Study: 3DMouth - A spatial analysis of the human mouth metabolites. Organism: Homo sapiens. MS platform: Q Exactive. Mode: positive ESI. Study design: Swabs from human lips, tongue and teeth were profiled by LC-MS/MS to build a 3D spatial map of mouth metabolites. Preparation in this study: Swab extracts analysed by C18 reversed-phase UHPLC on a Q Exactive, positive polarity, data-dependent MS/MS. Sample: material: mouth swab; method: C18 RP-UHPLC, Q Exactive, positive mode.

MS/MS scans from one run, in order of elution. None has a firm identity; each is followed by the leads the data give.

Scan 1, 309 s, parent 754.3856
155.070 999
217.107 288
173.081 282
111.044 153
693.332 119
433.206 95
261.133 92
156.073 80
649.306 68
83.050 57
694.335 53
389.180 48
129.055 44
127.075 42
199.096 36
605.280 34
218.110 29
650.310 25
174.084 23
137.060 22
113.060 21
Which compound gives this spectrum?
C34H60NO17+; most likely C34H56O17 as [M+NH4]+. No structure assigned.
Fragment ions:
  83.050: C5H7O+
  111.044: C6H7O2+
  127.075: C7H11O2+
  129.055: C6H9O3+
  173.081: C8H13O4+
  217.107: C10H17O5+
  261.133: C12H21O6+
  433.206: C20H33O10+
  649.306: C30H49O15+
  693.332: C32H53O16+ (loss of C2H7NO)

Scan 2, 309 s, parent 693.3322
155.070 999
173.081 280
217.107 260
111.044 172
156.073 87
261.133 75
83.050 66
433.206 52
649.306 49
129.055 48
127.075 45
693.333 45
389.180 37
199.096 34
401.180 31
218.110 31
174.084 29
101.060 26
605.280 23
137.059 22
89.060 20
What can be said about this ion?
C32H53O16+; most likely C32H52O16 as [M+H]+. No structure assigned.
Fragment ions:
  83.050: C5H7O+
  111.044: C6H7O2+
  127.075: C7H11O2+
  129.055: C6H9O3+
  173.081: C8H13O4+
  217.107: C10H17O5+
  261.133: C12H21O6+
  433.206: C20H33O10+
  649.306: C30H49O15+ (loss of C2H4O)
  693.333: precursor

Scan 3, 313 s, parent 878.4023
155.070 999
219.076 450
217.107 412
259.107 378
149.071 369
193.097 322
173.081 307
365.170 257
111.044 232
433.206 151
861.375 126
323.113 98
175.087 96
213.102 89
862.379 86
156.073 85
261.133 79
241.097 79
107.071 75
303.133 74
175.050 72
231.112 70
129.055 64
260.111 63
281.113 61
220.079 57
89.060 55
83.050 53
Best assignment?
Ion formula probably C41H60N5O16+.
Fragment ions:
  83.050: C5H7O+
  89.060: C4H9O2+
  107.071: C4H11O3+
  111.044: C6H7O2+
  129.055: C6H9O3+
  149.071: C8H9N2O+
  175.050: C9H7N2O2+
  193.097: C10H13N2O2+
  213.102: C13H13N2O+
  219.076: C11H11N2O3+
  231.112: C13H15N2O2+
  241.097: C14H13N2O2+
  861.375: C41H57N4O16+ (loss of NH3)
  862.379: C40H56N5O16+ (loss of CH4)

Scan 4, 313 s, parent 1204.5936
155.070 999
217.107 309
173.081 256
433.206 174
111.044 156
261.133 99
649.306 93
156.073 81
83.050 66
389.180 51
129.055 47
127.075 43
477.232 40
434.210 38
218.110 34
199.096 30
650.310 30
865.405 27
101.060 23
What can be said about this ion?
C54H94NO28+; most likely C54H90O28 as [M+NH4]+. No structure assigned.
Fragment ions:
  83.050: C5H7O+
  111.044: C6H7O2+
  127.075: C7H11O2+
  129.055: C6H9O3+
  173.081: C8H13O4+
  217.107: C10H17O5+
  261.133: C12H21O6+

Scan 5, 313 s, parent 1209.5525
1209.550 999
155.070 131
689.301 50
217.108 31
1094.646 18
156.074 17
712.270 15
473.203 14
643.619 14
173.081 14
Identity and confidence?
Ion formula probably C56H89O28+. This ion alone may not settle the call.
Fragment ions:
  173.081: C8H13O4+
  217.108: C10H17O5+
  473.203: C22H33O11+
  1209.550: precursor

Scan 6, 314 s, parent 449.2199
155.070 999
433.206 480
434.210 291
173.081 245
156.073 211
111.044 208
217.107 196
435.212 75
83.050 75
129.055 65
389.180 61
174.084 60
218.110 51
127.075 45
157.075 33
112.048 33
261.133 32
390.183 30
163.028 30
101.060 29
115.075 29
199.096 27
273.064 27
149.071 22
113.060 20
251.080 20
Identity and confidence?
Ion formula probably C28H30N2NaO2+. This ion alone may not settle the call.
Fragment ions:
  83.050: C5H7O+
  111.044: C6H7O2+
  127.075: C7H11O2+

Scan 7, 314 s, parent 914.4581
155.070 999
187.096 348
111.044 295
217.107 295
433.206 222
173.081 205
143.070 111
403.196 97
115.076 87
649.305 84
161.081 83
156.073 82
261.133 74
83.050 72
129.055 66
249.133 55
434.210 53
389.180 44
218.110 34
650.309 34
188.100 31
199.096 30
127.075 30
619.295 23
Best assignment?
C41H72NO21+; most likely C41H68O21 as [M+NH4]+. No structure assigned.
Fragment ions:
  83.050: C5H7O+
  111.044: C6H7O2+
  115.076: C6H11O2+
  129.055: C6H9O3+
  143.070: C7H11O3+
  161.081: C7H13O4+
  173.081: C8H13O4+
  187.096: C9H15O4+
  217.107: C10H17O5+
  249.133: C11H21O6+
  261.133: C12H21O6+
  649.305: C30H49O15+

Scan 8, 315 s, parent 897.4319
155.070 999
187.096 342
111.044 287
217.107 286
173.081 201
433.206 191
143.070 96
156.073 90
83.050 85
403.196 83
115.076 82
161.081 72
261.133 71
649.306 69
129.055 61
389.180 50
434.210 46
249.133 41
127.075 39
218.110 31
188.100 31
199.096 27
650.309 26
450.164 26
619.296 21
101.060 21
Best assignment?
Ion formula probably C41H69O21+. This ion alone may not settle the call.
Fragment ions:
  83.050: C5H7O+
  111.044: C6H7O2+
  115.076: C6H11O2+
  129.055: C6H9O3+
  143.070: C7H11O3+
  161.081: C7H13O4+
  173.081: C8H13O4+
  187.096: C9H15O4+
  217.107: C10H17O5+
  249.133: C11H21O6+
  261.133: C12H21O6+
  649.306: C30H49O15+

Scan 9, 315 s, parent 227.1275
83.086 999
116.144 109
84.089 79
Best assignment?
[M+H]+ of C12H18O4; best candidate, uncertain: 1,6-Bis(acryloyloxy)hexane, C=CC(=O)OCCCCCCOC(=O)C=C.
Fragment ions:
  83.086: C6H11+
Possible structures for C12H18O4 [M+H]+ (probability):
  1,6-Bis(acryloyloxy)hexane, C=CC(=O)OCCCCCCOC(=O)C=C: 0.62
  other: 0.38

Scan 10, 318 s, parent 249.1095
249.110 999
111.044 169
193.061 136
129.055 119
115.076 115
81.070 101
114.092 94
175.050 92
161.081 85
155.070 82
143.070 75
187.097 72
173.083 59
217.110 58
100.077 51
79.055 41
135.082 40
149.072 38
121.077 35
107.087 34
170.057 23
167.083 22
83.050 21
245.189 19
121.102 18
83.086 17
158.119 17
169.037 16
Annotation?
C12H18NaO4+; most likely C12H18O4 as [M+Na]+. No structure assigned.
Fragment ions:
  79.055: C6H7+
  81.070: C6H9+
  83.050: C5H7O+
  83.086: C6H11+
  107.087: C8H11+
  111.044: C6H7O2+
  115.076: C6H11O2+
  121.102: C9H13+
  129.055: C6H9O3+
  135.082: C9H11O+
  143.070: C7H11O3+
  161.081: C7H13O4+ (loss of C5H5Na)
  173.083: C8H13O4+ (loss of C4H5Na)
  187.097: C9H15O4+ (loss of C3H3Na)
  249.110: precursor

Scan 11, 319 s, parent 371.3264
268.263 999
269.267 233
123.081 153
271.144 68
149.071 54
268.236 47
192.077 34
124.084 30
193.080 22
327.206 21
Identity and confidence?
Ion formula probably C21H43N2O3+.
Fragment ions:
  123.081: C8H11O+
  268.263: C17H34NO+

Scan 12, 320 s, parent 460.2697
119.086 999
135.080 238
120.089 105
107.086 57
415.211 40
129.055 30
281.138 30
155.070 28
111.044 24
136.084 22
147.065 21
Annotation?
Ion formula probably C26H38NO6+. A better scan would help confirm this.
Fragment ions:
  107.086: C8H11+
  119.086: C9H11+
  135.080: C9H11O+
  415.211: C24H31O6+ (loss of C2H7N)

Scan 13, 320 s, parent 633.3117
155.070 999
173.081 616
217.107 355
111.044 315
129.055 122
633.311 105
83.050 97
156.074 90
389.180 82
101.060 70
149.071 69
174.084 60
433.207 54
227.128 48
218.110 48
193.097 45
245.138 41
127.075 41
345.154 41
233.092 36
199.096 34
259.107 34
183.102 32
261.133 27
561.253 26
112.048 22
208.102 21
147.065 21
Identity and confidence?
Ion formula probably C30H49O14+.
Fragment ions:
  83.050: C5H7O+
  101.060: C5H9O2+
  111.044: C6H7O2+
  127.075: C7H11O2+
  129.055: C6H9O3+
  173.081: C8H13O4+
  217.107: C10H17O5+
  227.128: C12H19O4+
  245.138: C12H21O5+
  345.154: C16H25O8+
  389.180: C18H29O9+
  433.207: C20H33O10+
  633.311: precursor

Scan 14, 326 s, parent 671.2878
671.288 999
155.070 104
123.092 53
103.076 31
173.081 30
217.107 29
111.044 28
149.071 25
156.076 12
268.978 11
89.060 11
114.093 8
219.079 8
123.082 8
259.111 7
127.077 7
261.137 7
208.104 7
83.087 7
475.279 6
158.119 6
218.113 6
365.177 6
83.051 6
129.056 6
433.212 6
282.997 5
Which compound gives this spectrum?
C30H48NaO15+; most likely C30H48O15 as [M+Na]+. No structure assigned. Likely class: Carboxylic acids and derivatives. This ion alone may not settle the call.
Fragment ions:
  83.051: C5H7O+
  83.087: C6H11+
  89.060: C4H9O2+
  103.076: C5H11O2+
  111.044: C6H7O2+
  123.082: C8H11O+
  127.077: C7H11O2+
  129.056: C6H9O3+
  261.137: C12H21O6+
  282.997: C7H7O12+
  433.212: C20H33O10+
  671.288: precursor

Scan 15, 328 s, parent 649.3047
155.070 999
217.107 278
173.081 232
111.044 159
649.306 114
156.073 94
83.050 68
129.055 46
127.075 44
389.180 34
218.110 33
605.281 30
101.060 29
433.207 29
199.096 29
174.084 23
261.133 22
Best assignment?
Ion formula probably C30H49O15+.
Fragment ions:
  83.050: C5H7O+
  111.044: C6H7O2+
  127.075: C7H11O2+
  129.055: C6H9O3+
  173.081: C8H13O4+
  217.107: C10H17O5+
  649.306: precursor
Possible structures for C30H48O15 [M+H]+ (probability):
  O=C1CCCCC(=O)OCCOCCOC(=O)CCCCC(=O)OCCOCCOC(=O)CCCCC(=O)OCCOCCO1 (in silico): 0.22
  other: 0.78

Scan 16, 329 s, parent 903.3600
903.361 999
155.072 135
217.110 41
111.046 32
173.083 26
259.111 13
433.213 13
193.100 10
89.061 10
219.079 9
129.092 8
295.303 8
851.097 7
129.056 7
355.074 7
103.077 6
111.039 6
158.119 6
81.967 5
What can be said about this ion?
C40H64KO20+; most likely C40H64O20 as [M+K]+. No structure assigned. This ion alone may not settle the call.
Fragment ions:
  89.061: C4H9O2+
  103.077: C5H11O2+
  111.046: C6H7O2+
  129.056: C6H9O3+
  129.092: C7H13O2+
  173.083: C8H13O4+
  295.303: C20H39O+
  903.361: precursor

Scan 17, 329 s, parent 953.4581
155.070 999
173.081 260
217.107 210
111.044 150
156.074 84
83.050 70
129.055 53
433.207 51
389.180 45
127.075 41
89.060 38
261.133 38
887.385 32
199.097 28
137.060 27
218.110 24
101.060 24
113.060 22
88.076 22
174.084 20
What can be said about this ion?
Ion formula probably C44H73O22+. This ion alone may not settle the call.
Fragment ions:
  83.050: C5H7O+
  111.044: C6H7O2+
  127.075: C7H11O2+
  129.055: C6H9O3+
  173.081: C8H13O4+
  217.107: C10H17O5+

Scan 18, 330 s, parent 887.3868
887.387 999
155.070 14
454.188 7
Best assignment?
Ion formula probably C40H64NaO20+. A better scan would help confirm this.

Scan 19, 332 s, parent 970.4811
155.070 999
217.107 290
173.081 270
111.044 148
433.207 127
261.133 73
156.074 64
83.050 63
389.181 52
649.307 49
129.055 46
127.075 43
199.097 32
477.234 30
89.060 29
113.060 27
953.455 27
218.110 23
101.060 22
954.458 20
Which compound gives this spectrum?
Ion formula probably C44H76NO22+.
Fragment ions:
  83.050: C5H7O+
  111.044: C6H7O2+
  127.075: C7H11O2+
  129.055: C6H9O3+
  173.081: C8H13O4+
  217.107: C10H17O5+
  261.133: C12H21O6+
  389.181: C18H29O9+
  649.307: C30H49O15+
